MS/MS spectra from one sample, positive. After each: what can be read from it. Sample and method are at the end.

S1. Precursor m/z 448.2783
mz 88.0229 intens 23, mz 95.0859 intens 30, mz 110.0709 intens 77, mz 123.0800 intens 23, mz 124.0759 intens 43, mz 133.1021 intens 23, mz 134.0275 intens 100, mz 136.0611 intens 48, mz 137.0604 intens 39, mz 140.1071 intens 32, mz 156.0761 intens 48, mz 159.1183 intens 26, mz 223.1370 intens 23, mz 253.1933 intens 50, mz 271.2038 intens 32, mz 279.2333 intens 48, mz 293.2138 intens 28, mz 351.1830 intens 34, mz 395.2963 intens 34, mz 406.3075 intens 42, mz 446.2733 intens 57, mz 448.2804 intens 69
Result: Small ions: 140.1071 C8H14NO+, 124.0759 C7H10NO+, 123.0800 C8H11O+, 110.0709 C5H8N3+, 95.0859 C7H11+. Retention 4.5 min.

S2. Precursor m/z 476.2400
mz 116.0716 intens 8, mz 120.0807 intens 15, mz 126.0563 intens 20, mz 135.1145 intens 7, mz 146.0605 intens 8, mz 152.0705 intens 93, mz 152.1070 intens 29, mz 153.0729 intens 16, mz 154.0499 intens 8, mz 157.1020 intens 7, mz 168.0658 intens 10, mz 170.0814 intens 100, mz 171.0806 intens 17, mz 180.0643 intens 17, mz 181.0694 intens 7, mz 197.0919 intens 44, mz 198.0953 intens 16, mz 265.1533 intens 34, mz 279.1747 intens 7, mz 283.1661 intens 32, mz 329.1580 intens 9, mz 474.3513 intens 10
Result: Small ions: 170.0814 C8H12NO3+, 168.0658 C8H10NO3+, 154.0499 C7H8NO3+, 152.1070 C9H14NO+, 152.0705 C8H10NO2+, 120.0807 C8H10N+. Retention 4.4 min.

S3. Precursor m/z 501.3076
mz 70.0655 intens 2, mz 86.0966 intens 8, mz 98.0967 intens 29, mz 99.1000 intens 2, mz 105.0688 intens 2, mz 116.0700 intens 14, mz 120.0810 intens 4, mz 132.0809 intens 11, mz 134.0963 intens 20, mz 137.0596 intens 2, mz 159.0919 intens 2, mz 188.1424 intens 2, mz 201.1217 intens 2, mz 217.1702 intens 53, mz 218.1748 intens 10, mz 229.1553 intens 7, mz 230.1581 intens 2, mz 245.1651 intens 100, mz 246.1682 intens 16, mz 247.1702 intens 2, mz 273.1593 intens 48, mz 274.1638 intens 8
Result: Small ions: 134.0963 C9H12N+, 132.0809 C9H10N+, 98.0967 C6H12N+, 86.0966 C5H12N+. Ranked ion formulas (unconfirmed): C27H41N4O5+, score 0.21. Retention 4.5 min.

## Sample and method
Sample origin: Mus musculus
MS platform: maXis
Preparation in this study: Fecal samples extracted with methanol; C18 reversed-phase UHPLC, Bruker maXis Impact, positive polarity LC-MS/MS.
Sample: extract: methanol; method: C18 RP-UHPLC, positive mode, maXis Impact; material: feces
Study: SEED Mouse Fecal
Keywords: mouse, fecal, SEED
Accession: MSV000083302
